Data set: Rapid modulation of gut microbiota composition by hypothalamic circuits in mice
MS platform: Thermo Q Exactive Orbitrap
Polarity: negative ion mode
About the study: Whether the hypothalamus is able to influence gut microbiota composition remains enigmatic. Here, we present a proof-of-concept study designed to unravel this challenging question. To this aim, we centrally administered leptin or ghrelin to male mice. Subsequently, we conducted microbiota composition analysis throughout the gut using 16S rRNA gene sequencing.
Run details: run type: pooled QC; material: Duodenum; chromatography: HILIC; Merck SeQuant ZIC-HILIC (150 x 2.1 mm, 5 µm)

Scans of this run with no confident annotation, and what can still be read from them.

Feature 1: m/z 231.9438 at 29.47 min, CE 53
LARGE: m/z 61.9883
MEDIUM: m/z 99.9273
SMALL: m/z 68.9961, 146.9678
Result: Reads as inorganic or metal-containing ion. A better scan would help confirm this. The spectrum may be mixed.

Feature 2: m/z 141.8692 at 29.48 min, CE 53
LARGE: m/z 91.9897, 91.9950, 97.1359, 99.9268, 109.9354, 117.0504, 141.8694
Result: Reads as inorganic or metal-containing ion.

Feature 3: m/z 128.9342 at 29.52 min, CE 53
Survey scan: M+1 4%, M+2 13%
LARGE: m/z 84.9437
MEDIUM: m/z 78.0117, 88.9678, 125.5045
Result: Reads as inorganic or metal-containing ion. A better scan would help confirm this.

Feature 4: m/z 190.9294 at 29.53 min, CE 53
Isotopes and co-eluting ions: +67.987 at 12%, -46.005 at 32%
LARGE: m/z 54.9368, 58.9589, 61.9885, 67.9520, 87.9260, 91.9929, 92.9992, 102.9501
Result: Reads as inorganic or metal-containing ion.

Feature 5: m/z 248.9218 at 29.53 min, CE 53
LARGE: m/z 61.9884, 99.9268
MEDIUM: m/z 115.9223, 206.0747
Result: Reads as inorganic or metal-containing ion.

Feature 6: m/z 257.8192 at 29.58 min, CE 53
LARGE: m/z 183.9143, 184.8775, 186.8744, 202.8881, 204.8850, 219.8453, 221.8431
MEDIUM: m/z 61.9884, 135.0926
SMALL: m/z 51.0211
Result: Reads as inorganic or metal-containing ion.

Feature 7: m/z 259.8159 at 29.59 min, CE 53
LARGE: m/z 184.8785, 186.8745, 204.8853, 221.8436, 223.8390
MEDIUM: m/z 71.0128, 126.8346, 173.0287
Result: Reads as inorganic or metal-containing ion.

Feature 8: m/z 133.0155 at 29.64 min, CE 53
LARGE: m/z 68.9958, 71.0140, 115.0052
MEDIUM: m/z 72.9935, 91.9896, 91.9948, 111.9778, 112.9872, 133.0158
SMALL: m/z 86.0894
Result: Tentative composition C5HN4O-. A better scan would help confirm this. Some main peaks are unassigned, so the spectrum may be mixed. The spectrum may be mixed.

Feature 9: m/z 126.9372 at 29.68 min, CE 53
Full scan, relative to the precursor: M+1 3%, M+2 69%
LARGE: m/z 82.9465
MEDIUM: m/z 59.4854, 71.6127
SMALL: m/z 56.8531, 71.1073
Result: Reads as inorganic or metal-containing ion. A better scan would help confirm this.

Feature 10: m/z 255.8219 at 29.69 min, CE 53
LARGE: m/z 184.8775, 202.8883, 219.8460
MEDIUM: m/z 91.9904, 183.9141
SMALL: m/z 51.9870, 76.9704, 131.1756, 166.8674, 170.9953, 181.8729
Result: Reads as inorganic or metal-containing ion.

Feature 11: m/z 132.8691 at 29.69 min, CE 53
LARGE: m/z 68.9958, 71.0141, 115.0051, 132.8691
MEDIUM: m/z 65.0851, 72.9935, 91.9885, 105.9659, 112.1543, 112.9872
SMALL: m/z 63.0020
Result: No confident match or formula. The spectrum may be mixed.

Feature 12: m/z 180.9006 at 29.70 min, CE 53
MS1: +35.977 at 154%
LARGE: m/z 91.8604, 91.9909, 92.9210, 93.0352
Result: Reads as inorganic or metal-containing ion. A better scan would help confirm this.

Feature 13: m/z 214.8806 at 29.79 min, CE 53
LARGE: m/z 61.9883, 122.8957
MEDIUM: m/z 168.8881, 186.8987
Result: Reads as inorganic or metal-containing ion.

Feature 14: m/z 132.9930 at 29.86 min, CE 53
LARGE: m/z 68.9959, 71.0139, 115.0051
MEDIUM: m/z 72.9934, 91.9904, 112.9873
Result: Low-mass fragments fit 71.0139 C3H3O2-. The spectrum may be mixed.

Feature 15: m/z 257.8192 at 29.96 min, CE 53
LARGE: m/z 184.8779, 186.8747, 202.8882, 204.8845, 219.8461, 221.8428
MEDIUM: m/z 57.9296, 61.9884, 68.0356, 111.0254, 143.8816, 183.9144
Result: Reads as inorganic or metal-containing ion.

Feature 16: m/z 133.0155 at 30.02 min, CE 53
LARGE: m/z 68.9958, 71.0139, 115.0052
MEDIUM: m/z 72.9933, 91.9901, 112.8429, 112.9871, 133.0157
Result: Tentative composition C5HN4O-. A better scan would help confirm this. Some main peaks are unassigned, so the spectrum may be mixed. The spectrum may be mixed.

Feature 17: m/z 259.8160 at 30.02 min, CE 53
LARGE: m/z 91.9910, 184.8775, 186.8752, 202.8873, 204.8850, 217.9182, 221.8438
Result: Reads as inorganic or metal-containing ion.

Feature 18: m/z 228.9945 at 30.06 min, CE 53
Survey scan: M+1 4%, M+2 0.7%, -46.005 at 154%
LARGE: m/z 68.9958 [CF3-], 112.9871
MEDIUM: m/z 182.9896 [C3HF6O2- (loss of CH2O2)]
Result: Composition C4H3F6O4-; not identified further.

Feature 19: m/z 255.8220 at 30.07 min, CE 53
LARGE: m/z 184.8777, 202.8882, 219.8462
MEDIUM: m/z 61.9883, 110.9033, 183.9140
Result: Reads as inorganic or metal-containing ion.

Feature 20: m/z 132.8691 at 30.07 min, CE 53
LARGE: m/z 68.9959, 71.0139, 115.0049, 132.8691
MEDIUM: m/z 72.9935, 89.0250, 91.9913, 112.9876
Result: Not annotated. The spectrum may be mixed.

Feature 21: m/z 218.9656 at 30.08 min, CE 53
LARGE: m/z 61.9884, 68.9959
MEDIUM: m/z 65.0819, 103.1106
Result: Tentative composition C3H2ClF6O2-. A better scan would help confirm this. Some main peaks are unassigned, so the spectrum may be mixed.

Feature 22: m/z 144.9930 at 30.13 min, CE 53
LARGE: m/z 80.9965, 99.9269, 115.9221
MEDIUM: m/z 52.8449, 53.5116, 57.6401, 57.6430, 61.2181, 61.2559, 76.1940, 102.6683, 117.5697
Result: Reads as inorganic or metal-containing ion. The spectrum may be mixed.

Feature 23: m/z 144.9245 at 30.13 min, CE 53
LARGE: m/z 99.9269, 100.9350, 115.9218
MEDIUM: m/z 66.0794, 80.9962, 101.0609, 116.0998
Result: Reads as inorganic or metal-containing ion. The spectrum may be mixed.

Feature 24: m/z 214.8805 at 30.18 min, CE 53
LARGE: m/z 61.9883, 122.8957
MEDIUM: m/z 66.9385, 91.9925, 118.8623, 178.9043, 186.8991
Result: Reads as inorganic or metal-containing ion.

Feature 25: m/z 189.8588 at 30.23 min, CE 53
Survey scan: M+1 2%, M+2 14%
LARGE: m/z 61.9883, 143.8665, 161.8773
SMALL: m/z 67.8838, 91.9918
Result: Reads as inorganic or metal-containing ion. A better scan would help confirm this.

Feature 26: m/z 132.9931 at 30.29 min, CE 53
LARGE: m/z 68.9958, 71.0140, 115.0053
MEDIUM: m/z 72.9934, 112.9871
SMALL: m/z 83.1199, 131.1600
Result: Low-mass fragments fit 71.0140 C3H3O2-. The spectrum may be mixed.

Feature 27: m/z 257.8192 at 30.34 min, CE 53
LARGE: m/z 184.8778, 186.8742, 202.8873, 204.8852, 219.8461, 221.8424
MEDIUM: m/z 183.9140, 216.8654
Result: Reads as inorganic or metal-containing ion.

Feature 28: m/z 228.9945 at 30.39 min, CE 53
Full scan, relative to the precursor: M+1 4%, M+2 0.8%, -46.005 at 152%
LARGE: m/z 68.9958 [CF3-], 69.9992
MEDIUM: m/z 112.9871, 113.9904, 183.9937
SMALL: m/z 104.9687, 171.1422
Result: Composition C4H3F6O4-; not identified further. Class: Organooxygen compounds. A better scan would help confirm this.

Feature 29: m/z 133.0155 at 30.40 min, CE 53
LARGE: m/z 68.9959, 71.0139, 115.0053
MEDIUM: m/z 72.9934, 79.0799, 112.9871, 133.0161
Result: Tentative composition C5HN4O-. A better scan would help confirm this. The spectrum may be mixed.
